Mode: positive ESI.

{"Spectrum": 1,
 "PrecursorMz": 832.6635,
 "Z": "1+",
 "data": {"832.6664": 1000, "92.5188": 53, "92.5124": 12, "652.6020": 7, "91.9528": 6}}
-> Composition C48H91NNaO8+; not identified further. Another ion of the same compound would help confirm this. Elutes at 15.3 min. Collision energy 27.5.

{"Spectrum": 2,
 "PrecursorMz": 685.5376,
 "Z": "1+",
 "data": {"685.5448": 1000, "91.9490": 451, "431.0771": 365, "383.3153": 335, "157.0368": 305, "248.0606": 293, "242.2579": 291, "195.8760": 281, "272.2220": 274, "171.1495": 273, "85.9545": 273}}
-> Composition C41H74NaO6+; not identified further. Another ion of the same compound would help confirm this. Some main peaks are unassigned, so the spectrum may be mixed. Elutes at 15.3 min. Collision energy 27.5.

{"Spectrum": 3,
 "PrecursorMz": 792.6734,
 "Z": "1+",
 "data": {"264.2694": [1000, "C18H34N+"], "184.0739": [123, "C9H12O4+•"], "252.2697": [103, "C17H34N+"], "282.2802": [84, "C18H36NO+"], "91.9530": 40, "185.0775": 36, "614.6244": 21}}
-> Likely the lipid HexCer 42:2;O2 (C48H91NO8, [M+H-H2O]+). (p = 0.80). Elutes at 15.4 min. Collision energy 27.5.

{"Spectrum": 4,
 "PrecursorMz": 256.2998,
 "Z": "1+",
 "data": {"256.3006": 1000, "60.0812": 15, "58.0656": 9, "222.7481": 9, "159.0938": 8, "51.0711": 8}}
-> Composition C17H38N+; not identified further. Elutes at 15.4 min. Collision energy 27.5.

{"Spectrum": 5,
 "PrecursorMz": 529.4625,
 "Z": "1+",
 "data": {"235.1701": [1000, "C15H23O2+"], "219.1746": [749, "C15H23O+"], "57.0704": [597, "C4H9+"], "259.1701": [439, "C17H23O2+"], "71.0859": [398, "C5H11+"], "487.4526": [386, "C33H59O2+ loss of C2H2O"], "217.1595": [359, "C15H21O+"], "231.1759": [279, "C16H23O+"], "161.0967": [239, "C11H13O+"], "529.4622": [220, "C35H61O3+ precursor"], "149.0604": [211, "C9H9O2+"], "85.1017": [207, "C6H13+"], "183.1168": [162, "C14H15+"], "91.9492": 152}}
-> [M+H]+ of C35H60O3; a weak lead is CCCCCCCCCCCCCCCCCCOC(=O)C=Cc1cc(C(C)(C)C)c(O)c(C(C)(C)C)c1 or something close to it. A better scan would help confirm this. (p = 0.62). Elutes at 15.5 min. Collision energy 27.5.
Chance of each structure for C35H60O3 [M+H]+: CCCCCCCCCCCCCCCCCCOC(=O)C=Cc1cc(C(C)(C)C)c(O)c(C(C)(C)C)c1 0.62; not listed 0.38

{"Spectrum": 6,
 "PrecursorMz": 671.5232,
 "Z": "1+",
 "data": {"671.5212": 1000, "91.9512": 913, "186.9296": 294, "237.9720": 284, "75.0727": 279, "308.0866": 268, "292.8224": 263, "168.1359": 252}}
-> Likely inorganic or metal-containing ion. (p = 0.65). Elutes at 15.5 min. Collision energy 27.5.

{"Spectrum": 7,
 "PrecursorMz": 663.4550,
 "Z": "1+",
 "data": {"495.2675": [1000, "C30H40O4P+"], "551.3290": [349, "C34H48O4P+"], "91.9501": 244, "439.2056": [221, "C26H32O4P+"], "168.8392": 79, "101.0773": 79, "104.0210": 72}}
-> Likely Tris(2,4-di-tert-butylphenyl)phosphate, CC(C)(C)c1ccc(OP(=O)(Oc2ccc(C(C)(C)C)cc2C(C)(C)C)Oc2ccc(C(C)(C)C)cc2C(C)(C)C)c(C(C)(C)C)c1 (C42H63O4P, [M+H]+). (p = 0.76). Elutes at 15.5 min. Collision energy 27.5.
Chance of each structure for C42H63O4P [M+H]+: Tris(2,4-di-tert-butylphenyl)phosphate, CC(C)(C)c1ccc(OP(=O)(Oc2ccc(C(C)(C)C)cc2C(C)(C)C)Oc2ccc(C(C)(C)C)cc2C(C)(C)C)c(C(C)(C)C)c1 0.76; tris(3,5-ditert-butylphenyl) phosphate, CC(C)(C)c1cc(OP(=O)(Oc2cc(C(C)(C)C)cc(C(C)(C)C)c2)Oc2cc(C(C)(C)C)cc(C(C)(C)C)c2)cc(C(C)(C)C)c1 0.04; not listed 0.20

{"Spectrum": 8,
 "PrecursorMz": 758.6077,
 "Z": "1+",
 "data": {"184.0739": [1000, "C5H15NO4P+"], "91.9501": 102, "71.0860": [102, "C5H11+"], "57.0706": [95, "C4H9+"], "85.1017": [89, "C6H13+"], "57.0341": [56, "C3H5O+"], "617.5904": [44, "C41H77O3+"], "86.0969": [43, "C5H12N+"], "334.9036": 31, "135.0361": 27, "462.3282": 27, "88.9424": 26, "231.8401": 25, "98.0052": 25}}
-> Tentatively the lipid PE O-38:2 (C43H84NO7P, [M+H]+). Another ion of the same compound would help confirm this. (p = 0.68) The spectrum may be mixed. Elutes at 15.6 min. Collision energy 27.5.

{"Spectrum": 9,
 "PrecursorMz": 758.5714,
 "data": {"184.0740": [1000, "C5H15NO4P+"], "71.0859": [166, "C5H11+"], "85.1015": [98, "C6H13+"], "57.0703": [94, "C4H9+"], "91.9537": 81, "57.0340": [63, "C3H5O+"], "617.5853": 53, "91.9474": 47, "535.2734": 34, "187.7858": 28, "74.8958": 25}}
-> Likely the lipid PC 34:2 (C42H80NO8P, [M+H]+). (p = 0.88) The spectrum may be mixed. Elutes at 15.6 min. Collision energy 27.5.

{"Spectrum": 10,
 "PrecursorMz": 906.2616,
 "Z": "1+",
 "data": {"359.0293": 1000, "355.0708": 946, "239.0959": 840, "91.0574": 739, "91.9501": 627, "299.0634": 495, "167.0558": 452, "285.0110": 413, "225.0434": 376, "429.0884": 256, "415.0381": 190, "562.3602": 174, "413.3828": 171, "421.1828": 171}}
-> Likely siloxane background ion. (p = 0.95). Elutes at 15.6 min. Collision energy 27.5.

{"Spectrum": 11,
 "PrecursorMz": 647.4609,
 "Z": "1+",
 "data": {"647.4608": [1000, "C42H64O3P+ precursor"], "441.2930": 213, "347.1780": 112, "57.0703": [71, "C4H9+"], "71.9399": 52, "591.4006": [45, "C38H56O3P+ loss of C4H8"], "385.2290": 42, "147.1176": [41, "C11H15+"], "291.1167": 31, "189.1652": [30, "C14H21+"], "403.2416": [24, "C24H36O3P+"], "91.9534": 20, "71.9357": 19, "441.3518": 14}}
-> Tentatively Irgafos 168, CC(C)(C)c1ccc(OP(Oc2ccc(C(C)(C)C)cc2C(C)(C)C)Oc2ccc(C(C)(C)C)cc2C(C)(C)C)c(C(C)(C)C)c1 (C42H63O3P, [M+H]+). (p = 0.59). Elutes at 15.7 min. Collision energy 27.5.
Chance of each structure for C42H63O3P [M+H]+: Irgafos 168, CC(C)(C)c1ccc(OP(Oc2ccc(C(C)(C)C)cc2C(C)(C)C)Oc2ccc(C(C)(C)C)cc2C(C)(C)C)c(C(C)(C)C)c1 0.59; tris(3,5-ditert-butylphenyl) phosphite, CC(C)(C)c1cc(OP(Oc2cc(C(C)(C)C)cc(C(C)(C)C)c2)Oc2cc(C(C)(C)C)cc(C(C)(C)C)c2)cc(C(C)(C)C)c1 0.07; not listed 0.34

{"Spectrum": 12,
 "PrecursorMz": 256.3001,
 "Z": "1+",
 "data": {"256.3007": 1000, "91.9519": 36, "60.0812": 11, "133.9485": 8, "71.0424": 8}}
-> Best ion formula, uncertain: C17H38N+. Elutes at 15.7 min. Collision energy 27.5.

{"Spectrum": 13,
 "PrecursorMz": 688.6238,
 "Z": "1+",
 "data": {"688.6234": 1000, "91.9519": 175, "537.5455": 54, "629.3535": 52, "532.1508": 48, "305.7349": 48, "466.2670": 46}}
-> Composition C42H83NNaO4+; not identified further. Another ion of the same compound would help confirm this. Elutes at 15.7 min. Collision energy 27.5.

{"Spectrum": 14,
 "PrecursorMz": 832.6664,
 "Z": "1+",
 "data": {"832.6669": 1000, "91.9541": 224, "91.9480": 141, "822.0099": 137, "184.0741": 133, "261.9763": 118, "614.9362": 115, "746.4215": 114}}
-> Best ion formula, uncertain: C47H93NO8P+. The selected precursor is its M+2 isotope peak. Elutes at 15.8 min. Collision energy 27.5.

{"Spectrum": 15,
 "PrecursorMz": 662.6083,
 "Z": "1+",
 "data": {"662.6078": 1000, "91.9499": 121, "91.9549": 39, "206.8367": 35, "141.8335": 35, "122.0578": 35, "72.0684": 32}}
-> Composition C40H81NNaO4+; not identified further. Another ion of the same compound would help confirm this. Elutes at 15.9 min. Collision energy 27.5.

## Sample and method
Mass spectrometer: Thermo Q Exactive Orbitrap
This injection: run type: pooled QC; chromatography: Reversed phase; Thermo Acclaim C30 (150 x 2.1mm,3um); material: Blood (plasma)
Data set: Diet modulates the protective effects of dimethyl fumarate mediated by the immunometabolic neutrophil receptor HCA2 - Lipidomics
